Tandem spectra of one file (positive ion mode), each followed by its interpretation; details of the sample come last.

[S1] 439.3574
>10%: 439.3569 [C30H47O2+ (precursor)] | <10%: 109.1019 [C8H13+], 135.1164 [C10H15+], 137.1319 [C10H17+], 149.0965 [C10H13O+], 159.1190, 163.1147, 173.1348, 187.1459, 205.1580 [C14H21O+], 207.1755 [C14H23O+], 233.1542 [C15H21O2+], 287.2353, 301.2156 [C20H29O2+ (loss of C10H18)]
What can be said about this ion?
C30H47O2+; most likely C30H46O2 as [M+H]+. No structure assigned. (p = 0.71). Retention 548 s.
Ranked candidates for C30H46O2 [M+H]+: CC1CCC2(C)CCC3(C)C(=CC(=O)C4C5(C)CCC(=O)C(C)(C)C5CCC43C)C2C1C: 0.10 | Olean-12-ene-3,11-dione, CC1(C)CCC2(C)CCC3(C)C(=CC(=O)C4C5(C)CCC(=O)C(C)(C)C5CCC43C)C2C1: 0.10 | CC1(CO)CCC2(C)CCC3(C)C(=CC(=O)C4C5(C)CC=CC(C)(C)C5CCC43C)C2C1: 0.07 | none of these: 0.73

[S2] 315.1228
>10%: 105.0344 [C7H5O+], 149.0600 [C9H9O2+ (loss of C9H10O3)], 150.0641 | <10%: 106.0370, 312.3289, 313.3365
Which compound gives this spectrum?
Likely Diethylene glycol dibenzoate, O=C(OCCOCCOC(=O)c1ccccc1)c1ccccc1 or a close isomer (C18H18O5, [M+H]+). (p = 0.89). Retention 550 s.
Ranked candidates for C18H18O5 [M+H]+: Diethylene glycol dibenzoate, O=C(OCCOCCOC(=O)c1ccccc1)c1ccccc1: 0.42 | none of these: 0.58

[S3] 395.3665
>10%: 81.0709 [C6H9+], 105.0708 [C8H9+], 107.0861 [C8H11+], 109.1012 [C8H13+], 133.1021 [C10H13+], 145.1016 [C11H13+], 147.1162 [C11H15+], 159.1171 [C12H15+], 160.1202, 161.1335 [C12H17+], 173.1331 [C13H17+], 199.1471, 213.1644 [C16H21+ (loss of C13H26)], 395.3683 [C29H47+ (precursor)]
Best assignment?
Best ion formula, uncertain: C29H47+. Likely class: Steroids and steroid derivatives. (p = 0.88). Retention 554 s.
Ranked candidates: Ikshusterol, CCC(CCC(C)C1CCC2C3C(O)C=C4CC(O)CCC4(C)C3CCC12C)C(C)C as [M+H-2H2O]+: 0.19 | Stigmast-4-ene-3,6-diol, CCC(CCC(C)C1CCC2C3CC(O)C4=CC(O)CCC4(C)C3CCC12C)C(C)C as [M+H-2H2O]+: 0.04 | CCC(CCC(C)C1CCC2C3C=CC4=CC=CCC4(C)C3CCC12C)C(C)C as [M+H]+: 0.04 | none of these: 0.73

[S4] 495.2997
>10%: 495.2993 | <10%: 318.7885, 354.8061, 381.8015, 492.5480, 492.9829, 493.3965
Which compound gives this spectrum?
The ion is C29H45NaO3P+. This ion alone may not settle the call. Retention 559 s.

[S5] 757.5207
>10%: 757.5211 [C42H75N2NaO6P+ (precursor)] | <10%: 117.0919 [C6H13O2+], 157.1052, 175.1343 [C9H19O3+], 186.1248 [C11H17NNa+], 233.1763, 389.2472, 445.2323, 447.2902, 505.3370 [C23H51N2NaO6P+], 563.3792 [C32H54NO5P+•], 621.4193 [C35H60NO6P+•], 679.4597, 737.5021
Annotation?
Best ion formula, uncertain: C42H75N2NaO6P+. This ion alone may not settle the call. (p = 0.77). Retention 564 s.

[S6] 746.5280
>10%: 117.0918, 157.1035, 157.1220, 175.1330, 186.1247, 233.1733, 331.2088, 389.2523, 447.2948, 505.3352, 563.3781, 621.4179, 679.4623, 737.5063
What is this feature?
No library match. Formula: undetermined. Fragments with one fitting formula: 117.0918 C6H13O2+. Retention 564 s.

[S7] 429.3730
>10%: 175.1123 [C12H15O+], 411.3641 [C29H47O+ (loss of H2O)], 429.3734 [C29H49O2+ (precursor)] | <10%: 81.0714, 95.0855 [C7H11+], 109.1019 [C8H13+], 135.1167 [C10H15+], 145.1019 [C11H13+], 147.1179 [C11H15+], 157.1012 [C12H13+], 159.1164 [C12H15+], 163.1118 [C11H15O+], 393.3513 [C29H45+ (loss of 2 H2O)], 412.3657
Best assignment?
[M+H]+ of C29H48O2; a weak lead is CCC(CCC(C)C1CCC2C3C(=O)C=C4CC(O)CCC4(C)C3CCC12C)C(C)C or something close to it. (p = 0.51). Retention 566 s.
Ranked candidates for C29H48O2 [M+H]+: CCC(CCC(C)C1CCC2C3C(=O)C=C4CC(O)CCC4(C)C3CCC12C)C(C)C: 0.24 | 6alpha-hydroxystigmast-4-en-3-one, CCC(CCC(C)C1CCC2C3CC(O)C4=CC(=O)CCC4(C)C3CCC12C)C(C)C: 0.10 | CCC(CCC(C)C1CCC2C3C(C=O)=C4CC(O)CCC4(C)C3CCC12C)C(C)C: 0.05 | none of these: 0.61

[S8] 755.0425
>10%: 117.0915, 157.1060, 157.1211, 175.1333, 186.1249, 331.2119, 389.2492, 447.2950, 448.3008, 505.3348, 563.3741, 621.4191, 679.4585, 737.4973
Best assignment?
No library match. Formula: undetermined. Retention 567 s.

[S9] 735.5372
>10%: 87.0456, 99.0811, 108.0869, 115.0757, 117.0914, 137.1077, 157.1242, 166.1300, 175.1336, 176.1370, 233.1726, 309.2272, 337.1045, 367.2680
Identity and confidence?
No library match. Formula: undetermined. Fragments with one fitting formula: 137.1077 C8H13N2+. Retention 568 s.

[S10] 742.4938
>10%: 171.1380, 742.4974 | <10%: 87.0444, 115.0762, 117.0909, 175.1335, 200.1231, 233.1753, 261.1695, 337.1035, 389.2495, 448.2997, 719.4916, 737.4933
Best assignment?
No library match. Formula: undetermined. Fragments with one fitting formula: 115.0762 C6H11O2+, 87.0444 C4H7O2+. Retention 574 s.

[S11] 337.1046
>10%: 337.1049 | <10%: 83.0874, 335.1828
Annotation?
Best ion formula, uncertain: C18H18NaO5+. This scan alone may not settle the call. Retention 577 s.

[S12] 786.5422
>10%: 786.5419 [C44H78NNaO7P+ (precursor)] | <10%: 117.0914 [C6H13O2+], 157.1037, 175.1338 [C9H19O3+], 186.1243, 233.1758 [C12H25O4+], 389.2501, 447.2950, 505.3350, 563.3767, 621.4189, 679.4592, 680.4622, 737.4973
What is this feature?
Likely the lipid PC O-36:6 (C44H78NO7P, [M+Na]+). This ion alone may not settle the call. (p = 0.75). Retention 577 s.

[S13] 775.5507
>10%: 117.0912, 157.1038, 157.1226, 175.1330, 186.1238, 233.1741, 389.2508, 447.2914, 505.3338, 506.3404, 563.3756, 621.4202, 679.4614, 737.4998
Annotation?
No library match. Formula: undetermined. Retention 578 s.

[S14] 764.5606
>10%: 87.0452 [C4H7O2+], 99.0818 [C6H11O+], 101.0961 [C6H13O+], 108.0865, 115.0756 [C6H11O2+], 117.0921 [C6H13O2+], 137.1082, 157.1223 [C9H17O2+], 166.1281, 175.1341 [C9H19O3+], 233.1761 [C12H25O4+], 337.1034, 367.2741 [C21H37NO4+•], 425.3144
Annotation?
Likely the lipid PC O-36:6 (C44H78NO7P, [M+H]+). This scan alone may not settle the call. (p = 0.73). Retention 579 s.

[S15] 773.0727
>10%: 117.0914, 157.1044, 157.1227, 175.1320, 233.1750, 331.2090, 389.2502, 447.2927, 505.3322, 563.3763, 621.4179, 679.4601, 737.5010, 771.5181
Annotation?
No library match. Formula: undetermined. Retention 581 s.

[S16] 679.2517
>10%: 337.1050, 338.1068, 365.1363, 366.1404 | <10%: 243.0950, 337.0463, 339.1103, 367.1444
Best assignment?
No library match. Formula candidates: C33H44O13P+ (100% of fragment height). Retention 584 s.

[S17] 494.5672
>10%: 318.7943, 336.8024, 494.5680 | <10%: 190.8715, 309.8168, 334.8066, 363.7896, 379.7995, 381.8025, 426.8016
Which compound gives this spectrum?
Reads as inorganic or metal-containing ion. (p = 0.80). Retention 588 s.

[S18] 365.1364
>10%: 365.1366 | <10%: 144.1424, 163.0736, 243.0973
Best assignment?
Best ion formula, uncertain: C20H22NaO5+. This scan alone may not settle the call. Retention 588 s.

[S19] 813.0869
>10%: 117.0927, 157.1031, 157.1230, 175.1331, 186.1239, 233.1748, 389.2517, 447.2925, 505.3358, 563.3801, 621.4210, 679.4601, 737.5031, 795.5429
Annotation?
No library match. Formula: undetermined. Retention 589 s.

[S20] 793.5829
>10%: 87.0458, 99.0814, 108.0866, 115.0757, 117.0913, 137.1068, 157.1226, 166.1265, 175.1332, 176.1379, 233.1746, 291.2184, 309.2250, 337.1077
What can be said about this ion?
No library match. Formula: undetermined. Fragments with one fitting formula: 99.0814 C6H11O+. Retention 590 s.

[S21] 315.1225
>10%: 105.0340 [C7H5O+], 149.0604 [C9H9O2+ (loss of C9H10O3)], 150.0625 | <10%: 151.0648
What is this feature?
Likely Diethylene glycol dibenzoate, O=C(OCCOCCOC(=O)c1ccccc1)c1ccccc1 or a close isomer (C18H18O5, [M+H]+). (p = 0.89). Retention 591 s.
Ranked candidates for C18H18O5 [M+H]+: Diethylene glycol dibenzoate, O=C(OCCOCCOC(=O)c1ccccc1)c1ccccc1: 0.42 | none of these: 0.58

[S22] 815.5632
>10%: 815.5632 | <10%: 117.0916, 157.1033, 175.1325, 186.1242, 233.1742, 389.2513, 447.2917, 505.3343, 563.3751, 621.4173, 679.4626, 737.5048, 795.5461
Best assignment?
Best ion formula, uncertain: C46H81NaO8P+. This ion alone may not settle the call. Retention 592 s.

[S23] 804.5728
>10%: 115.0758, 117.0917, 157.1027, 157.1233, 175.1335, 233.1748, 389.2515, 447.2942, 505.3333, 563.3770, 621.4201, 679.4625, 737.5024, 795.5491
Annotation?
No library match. Formula: undetermined. Fragments with one fitting formula: 157.1233 C9H17O2+, 157.1027 C12H13+. Retention 592 s.

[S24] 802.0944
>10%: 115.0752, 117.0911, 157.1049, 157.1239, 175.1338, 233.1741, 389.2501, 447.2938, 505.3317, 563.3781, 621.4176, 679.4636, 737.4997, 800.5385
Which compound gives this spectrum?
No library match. Formula: undetermined. Fragments with one fitting formula: 157.1239 C9H17O2+. Retention 594 s.

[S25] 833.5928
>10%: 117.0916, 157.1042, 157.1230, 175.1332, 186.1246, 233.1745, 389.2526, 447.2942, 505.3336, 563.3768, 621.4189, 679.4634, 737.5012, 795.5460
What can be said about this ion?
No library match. Formula: undetermined. Retention 603 s.

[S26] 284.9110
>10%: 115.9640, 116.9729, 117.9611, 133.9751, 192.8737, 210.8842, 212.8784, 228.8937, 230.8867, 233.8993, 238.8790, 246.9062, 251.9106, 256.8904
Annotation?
Reads as inorganic or metal-containing ion. (p = 0.80). Retention 617 s.

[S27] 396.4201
>10%: 172.1700 [C10H22NO+], 396.4216 [C26H54NO+ (precursor)] | <10%: 115.9632, 284.2960 [C18H38NO+ (loss of C8H16)], 337.1035
What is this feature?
Best ion formula, uncertain: C26H54NO+. (p = 0.53). Retention 620 s.
Ranked candidates for C26H53NO [M+H]+: N-hexadecyldecanamide, CCCCCCCCCCCCCCCCNC(=O)CCCCCCCCC: 0.15 | none of these: 0.85

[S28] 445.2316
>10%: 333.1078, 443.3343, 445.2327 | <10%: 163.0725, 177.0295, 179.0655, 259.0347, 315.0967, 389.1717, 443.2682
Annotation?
Best ion formula, uncertain: C20H39NaO7P+. Much of the strong signal is not assigned to this ion. Retention 622 s.

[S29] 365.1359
>10%: 365.1361 [C20H22NaO5+ (precursor)] | <10%: 243.0993 [C13H16NaO3+ (loss of C7H6O2)], 363.2108
Best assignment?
Best ion formula, uncertain: C20H22NaO5+. This scan alone may not settle the call. (p = 0.86). Retention 623 s.

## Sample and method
Source: Homo sapiens
Instrument: maXis
Preparation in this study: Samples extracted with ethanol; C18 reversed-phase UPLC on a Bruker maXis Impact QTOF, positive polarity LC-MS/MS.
Clinical group: healthy late preterm infant
Material: oral cavity swab
Method: C18 RP-UPLC maXis Impact positive mode
Repository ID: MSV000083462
